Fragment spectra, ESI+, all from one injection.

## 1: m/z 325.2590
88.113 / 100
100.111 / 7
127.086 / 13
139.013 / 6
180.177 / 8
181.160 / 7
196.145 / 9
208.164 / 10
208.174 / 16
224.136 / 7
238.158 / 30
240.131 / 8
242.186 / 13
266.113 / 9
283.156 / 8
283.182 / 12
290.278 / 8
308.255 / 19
Small ions: 88.113 C5H14N+. It comes off at 163 s.

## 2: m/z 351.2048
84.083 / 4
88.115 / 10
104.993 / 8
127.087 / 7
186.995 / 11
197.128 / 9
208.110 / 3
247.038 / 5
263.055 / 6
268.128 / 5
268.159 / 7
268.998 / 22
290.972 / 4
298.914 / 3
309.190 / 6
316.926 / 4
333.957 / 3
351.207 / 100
Small ions: 127.087 C6H11N2O+. It comes off at 820 s.

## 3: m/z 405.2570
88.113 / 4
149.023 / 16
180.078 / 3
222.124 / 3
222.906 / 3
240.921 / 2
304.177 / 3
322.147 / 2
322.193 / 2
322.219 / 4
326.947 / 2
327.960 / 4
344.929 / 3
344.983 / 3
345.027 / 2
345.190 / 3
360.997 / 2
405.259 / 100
Small ions: 88.113 C5H14N+. It comes off at 863 s.

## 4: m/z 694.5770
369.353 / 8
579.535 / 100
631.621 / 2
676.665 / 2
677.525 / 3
Reads as inorganic or metal-containing ion. Estimated probability 0.80. It comes off at 514 s.

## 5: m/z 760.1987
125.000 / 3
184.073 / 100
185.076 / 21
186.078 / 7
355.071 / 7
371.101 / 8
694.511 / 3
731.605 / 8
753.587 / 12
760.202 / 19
Reads as siloxane background ion. A better scan would help confirm this. Estimated probability 0.93. It comes off at 387 s.

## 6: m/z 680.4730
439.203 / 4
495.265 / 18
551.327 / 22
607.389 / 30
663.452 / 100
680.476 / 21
Formula candidates: C35H70NO9S+ (score 0.19, explains 100%). It comes off at 973 s.

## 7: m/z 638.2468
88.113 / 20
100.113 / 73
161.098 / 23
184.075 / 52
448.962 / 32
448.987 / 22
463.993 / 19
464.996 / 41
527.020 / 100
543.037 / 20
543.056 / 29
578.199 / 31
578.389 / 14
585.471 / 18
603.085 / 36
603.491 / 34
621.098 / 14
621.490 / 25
Small ions: 100.113 C6H14N+, 88.113 C5H14N+. It comes off at 182 s.

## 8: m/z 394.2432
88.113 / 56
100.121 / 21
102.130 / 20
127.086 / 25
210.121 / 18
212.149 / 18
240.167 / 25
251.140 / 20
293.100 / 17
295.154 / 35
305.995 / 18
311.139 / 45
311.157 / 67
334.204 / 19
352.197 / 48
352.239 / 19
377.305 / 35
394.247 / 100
Neutral losses: C3H6 to 352.197. Small ions: 88.113 C5H14N+. It comes off at 1076 s.

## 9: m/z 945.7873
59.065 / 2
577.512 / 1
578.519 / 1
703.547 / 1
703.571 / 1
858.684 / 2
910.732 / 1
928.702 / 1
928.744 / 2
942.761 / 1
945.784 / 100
Ion formula probably C57H105N2O8+. This ion alone may not settle the call. It comes off at 510 s.

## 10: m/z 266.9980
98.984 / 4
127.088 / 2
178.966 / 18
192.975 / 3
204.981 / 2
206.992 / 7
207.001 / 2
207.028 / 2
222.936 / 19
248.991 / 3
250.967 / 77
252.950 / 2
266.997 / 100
Reads as inorganic or metal-containing ion. Estimated probability 0.80. It comes off at 178 s.

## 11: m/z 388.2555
88.112 / 18
89.060 / 5 <C4H9O2+>
101.059 / 5 <C5H9O2+>
102.128 / 11
111.044 / 10 <C6H7O2+>
129.055 / 35 <C6H9O3+>
133.086 / 8 <C6H13O3+>
147.065 / 9 <C6H11O4+>
177.112 / 5 <C8H17O4+>
241.179 / 7 <C14H25O3+>
259.189 / 13
328.000 / 3
328.080 / 6
355.076 / 2
371.106 / 5
371.227 / 54 <C16H35O9+>
371.314 / 67
388.256 / 100 <C16H38NO9+ (precursor)>
Ion formula probably C16H38NO9+. Estimated probability 0.73. It comes off at 805 s.

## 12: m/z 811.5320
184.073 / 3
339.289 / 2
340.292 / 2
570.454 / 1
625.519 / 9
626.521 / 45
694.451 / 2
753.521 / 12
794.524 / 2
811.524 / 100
Ion formula probably C44H77NO10P+. What was isolated is the M+1 isotope of that ion. Estimated probability 0.69. It comes off at 332 s.

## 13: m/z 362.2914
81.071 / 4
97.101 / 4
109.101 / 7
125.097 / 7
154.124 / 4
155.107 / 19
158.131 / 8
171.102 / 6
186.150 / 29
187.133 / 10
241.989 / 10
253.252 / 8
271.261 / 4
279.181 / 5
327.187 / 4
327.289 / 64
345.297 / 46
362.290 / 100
Small ions: 154.124 C9H16NO+, 125.097 C8H13O+, 109.101 C8H13+, 97.101 C7H13+, 81.071 C6H9+. It comes off at 206 s.

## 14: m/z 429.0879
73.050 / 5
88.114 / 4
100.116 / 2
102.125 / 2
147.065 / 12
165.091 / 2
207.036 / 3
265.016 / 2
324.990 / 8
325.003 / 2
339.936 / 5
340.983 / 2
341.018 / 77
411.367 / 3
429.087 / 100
Reads as siloxane background ion. Estimated probability 0.95. It comes off at 232 s.

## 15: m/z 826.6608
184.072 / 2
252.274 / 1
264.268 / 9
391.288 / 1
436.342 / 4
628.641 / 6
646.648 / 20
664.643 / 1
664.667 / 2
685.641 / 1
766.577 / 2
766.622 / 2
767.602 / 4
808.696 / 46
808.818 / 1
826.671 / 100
Ion formula probably C46H94NNaO7P+. This ion alone may not settle the call. It comes off at 515 s.

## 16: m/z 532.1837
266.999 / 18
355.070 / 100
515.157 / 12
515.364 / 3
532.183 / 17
Reads as siloxane background ion. Estimated probability 0.95. It comes off at 272 s.

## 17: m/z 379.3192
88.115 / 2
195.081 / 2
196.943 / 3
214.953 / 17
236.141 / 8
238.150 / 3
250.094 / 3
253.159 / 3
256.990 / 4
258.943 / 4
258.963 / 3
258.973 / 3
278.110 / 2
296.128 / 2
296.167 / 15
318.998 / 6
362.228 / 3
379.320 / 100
Ion formula probably C22H44NaO3+. This ion alone may not settle the call. It comes off at 220 s.

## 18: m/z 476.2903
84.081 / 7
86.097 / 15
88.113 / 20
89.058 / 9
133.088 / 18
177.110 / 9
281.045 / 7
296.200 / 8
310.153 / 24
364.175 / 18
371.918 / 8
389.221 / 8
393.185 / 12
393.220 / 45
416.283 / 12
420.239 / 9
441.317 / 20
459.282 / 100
Small ions: 88.113 C5H14N+, 86.097 C5H12N+, 84.081 C5H10N+. Often a marker: 86.097 (leucine or isoleucine immonium); isomers are possible. It comes off at 752 s.

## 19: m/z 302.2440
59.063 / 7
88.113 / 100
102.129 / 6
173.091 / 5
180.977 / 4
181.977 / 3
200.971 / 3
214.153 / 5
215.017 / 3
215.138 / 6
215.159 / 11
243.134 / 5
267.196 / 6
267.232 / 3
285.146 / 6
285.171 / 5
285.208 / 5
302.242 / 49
Formula candidates: C15H32N3O3+ (score 0.09, explains 40%). Small ions: 88.113 C5H14N+. It comes off at 1071 s.

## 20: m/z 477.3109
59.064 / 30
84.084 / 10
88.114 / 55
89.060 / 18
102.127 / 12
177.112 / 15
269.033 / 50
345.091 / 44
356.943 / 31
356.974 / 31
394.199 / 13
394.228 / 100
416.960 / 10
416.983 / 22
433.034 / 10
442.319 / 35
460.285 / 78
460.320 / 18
Neutral losses: NH3 to 460.285. Small ions: 102.127 C6H16N+, 89.060 C4H9O2+. Often a marker: 89.060 (polyethylene glycol unit); isomers are possible. It comes off at 782 s.

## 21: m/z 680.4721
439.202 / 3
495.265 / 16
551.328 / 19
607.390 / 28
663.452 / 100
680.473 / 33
Formula candidates: C35H70NO9S+ (score 0.17, explains 95%). It comes off at 780 s.

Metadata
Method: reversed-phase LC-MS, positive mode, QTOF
Run type: pooled QC
Project: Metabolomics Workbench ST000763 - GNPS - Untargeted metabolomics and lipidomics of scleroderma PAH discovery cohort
